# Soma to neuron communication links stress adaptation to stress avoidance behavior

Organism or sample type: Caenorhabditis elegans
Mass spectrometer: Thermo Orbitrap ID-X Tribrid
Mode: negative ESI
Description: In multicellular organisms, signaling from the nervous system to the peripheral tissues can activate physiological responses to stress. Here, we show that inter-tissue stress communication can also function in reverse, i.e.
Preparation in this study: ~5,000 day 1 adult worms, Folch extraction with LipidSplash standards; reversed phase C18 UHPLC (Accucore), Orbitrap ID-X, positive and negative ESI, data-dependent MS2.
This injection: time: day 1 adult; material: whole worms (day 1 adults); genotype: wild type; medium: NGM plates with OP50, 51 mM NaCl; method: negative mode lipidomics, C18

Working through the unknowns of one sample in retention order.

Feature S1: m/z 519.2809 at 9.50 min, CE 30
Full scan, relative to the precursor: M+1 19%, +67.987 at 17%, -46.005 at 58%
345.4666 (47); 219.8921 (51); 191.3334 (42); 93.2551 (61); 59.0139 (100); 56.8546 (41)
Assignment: Ion formula probably C25H43O11-. This scan alone may not settle the call. Some main peaks are unassigned, so the spectrum may be mixed.

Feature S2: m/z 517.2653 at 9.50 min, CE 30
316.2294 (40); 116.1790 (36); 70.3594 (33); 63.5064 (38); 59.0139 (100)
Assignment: Ion formula probably C25H41O11-. This ion alone may not settle the call. The spectrum may be mixed.

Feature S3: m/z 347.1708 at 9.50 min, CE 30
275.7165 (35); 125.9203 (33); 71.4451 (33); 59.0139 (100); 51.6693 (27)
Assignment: Composition C16H27O8-; not identified further. Some main peaks are unassigned, so the spectrum may be mixed. The spectrum may be mixed.

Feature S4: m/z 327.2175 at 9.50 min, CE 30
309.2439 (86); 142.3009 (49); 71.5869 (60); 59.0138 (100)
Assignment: Composition C18H31O5-; not identified further. This scan alone may not settle the call. The spectrum may be mixed.

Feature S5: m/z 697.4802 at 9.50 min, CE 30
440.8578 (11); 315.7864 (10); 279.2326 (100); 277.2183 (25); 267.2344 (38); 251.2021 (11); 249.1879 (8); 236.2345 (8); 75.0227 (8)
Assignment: [M-H]- of C39H71O8P; a weak lead is CCCCCC=CCC=CCCCCCCCC(=O)OC(COC(=O)CCCCCCCC=CCCCCCCC)COP(=O)(O)OC or something close to it. Likely class: Glycerophospholipids. This scan alone may not settle the call. Confidence 0.52.
Chance of each structure for C39H71O8P [M-H]-: CCCCCC=CCC=CCCCCCCCC(=O)OC(COC(=O)CCCCCCCC=CCCCCCCC)COP(=O)(O)OC (0.33); CCC=CCC=CCC=CCCCCCCCCCC(=O)OC(COC(=O)CCCCCCCCCCCCCC)COP(=O)(O)OC (0.09); CCC=CCC=CCC=CCCCCCCCC(=O)OC(COC(=O)CCCCCCCCCCCCCCC)COP(=O)(O)OCC (0.06); not listed (0.52)
Peak formulas, by exact mass: 251.2021 = C16H27O2-; 277.2183 = C18H29O2-; 279.2326 = C18H31O2-

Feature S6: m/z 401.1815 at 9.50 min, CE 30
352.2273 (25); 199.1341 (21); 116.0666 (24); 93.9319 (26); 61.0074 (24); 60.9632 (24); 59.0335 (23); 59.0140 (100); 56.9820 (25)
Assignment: Composition C19H29O9-; not identified further. This scan alone may not settle the call. Some main peaks are unassigned, so the spectrum may be mixed. The spectrum may be mixed.

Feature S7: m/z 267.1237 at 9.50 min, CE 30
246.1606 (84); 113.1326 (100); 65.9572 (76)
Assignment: Ion formula probably C14H19O5-. This scan alone may not settle the call. The spectrum may be mixed.

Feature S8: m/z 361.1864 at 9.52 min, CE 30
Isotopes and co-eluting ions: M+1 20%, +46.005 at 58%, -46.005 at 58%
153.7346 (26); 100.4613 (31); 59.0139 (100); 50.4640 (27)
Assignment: Composition C17H29O8-; not identified further. This scan alone may not settle the call. Confidence 0.97.
Peak formulas, by exact mass: 59.0139 = C2H3O2-

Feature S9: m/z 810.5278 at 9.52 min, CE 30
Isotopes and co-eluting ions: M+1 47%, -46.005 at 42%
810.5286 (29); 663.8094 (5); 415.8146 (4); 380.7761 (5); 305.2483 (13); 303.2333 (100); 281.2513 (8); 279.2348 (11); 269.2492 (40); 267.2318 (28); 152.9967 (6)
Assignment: Ion formula probably C42H78NNaO10P-. This ion alone may not settle the call. Confidence 0.78.
Peak formulas, by exact mass: 269.2492 = C17H33O2-; 303.2333 = C20H31O2-; 305.2483 = C20H33O2-; 810.5286 = C42H78NNaO10P- precursor

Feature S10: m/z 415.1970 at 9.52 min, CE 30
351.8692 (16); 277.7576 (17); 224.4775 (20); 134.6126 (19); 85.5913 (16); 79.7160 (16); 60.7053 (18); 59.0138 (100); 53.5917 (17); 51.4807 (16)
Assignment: Ion formula probably C20H31O9-. Some main peaks are unassigned, so the spectrum may be mixed. The spectrum may be mixed.

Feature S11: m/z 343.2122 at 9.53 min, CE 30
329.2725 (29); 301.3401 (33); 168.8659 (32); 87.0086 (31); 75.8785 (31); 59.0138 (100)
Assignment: Ion formula probably C18H31O6-. Confidence 0.76. The spectrum may be mixed.
Peak formulas, by exact mass: 59.0138 = C2H3O2-; 87.0086 = C3H3O3-

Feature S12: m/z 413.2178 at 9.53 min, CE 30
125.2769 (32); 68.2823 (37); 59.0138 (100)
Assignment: C21H33O8-; most likely C20H32O6 as [M+HCOO]-. No structure assigned. This scan alone may not settle the call. Confidence 0.77. The spectrum may be mixed.
Chance of each structure for C20H32O6 [M+HCOO]-: Platenolide A, CCC1CC(C)C(=O)C=CC=CCC(C)OC(=O)CC(O)C(OC)C1O (0.21); not listed (0.79)
Peak formulas, by exact mass: 59.0138 = C2H3O2-

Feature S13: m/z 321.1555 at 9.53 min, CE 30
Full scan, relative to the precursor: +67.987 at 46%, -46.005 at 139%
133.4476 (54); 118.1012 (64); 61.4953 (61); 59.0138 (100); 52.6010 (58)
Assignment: Ion formula probably C14H25O8-. This scan alone may not settle the call. Some main peaks are unassigned, so the spectrum may be mixed.

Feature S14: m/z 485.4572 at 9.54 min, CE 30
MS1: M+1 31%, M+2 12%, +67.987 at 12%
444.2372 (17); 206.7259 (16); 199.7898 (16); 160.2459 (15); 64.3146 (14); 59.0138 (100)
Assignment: Ion formula probably C30H61O4-. Confidence 0.84.
Peak formulas, by exact mass: 59.0138 = C2H3O2-

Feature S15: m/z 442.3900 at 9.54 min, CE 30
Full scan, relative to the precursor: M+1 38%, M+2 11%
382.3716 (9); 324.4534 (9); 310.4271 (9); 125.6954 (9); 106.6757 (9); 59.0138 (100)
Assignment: Ion formula probably C26H52NO4-. This scan alone may not settle the call. Confidence 0.88.
Peak formulas, by exact mass: 59.0138 = C2H3O2-
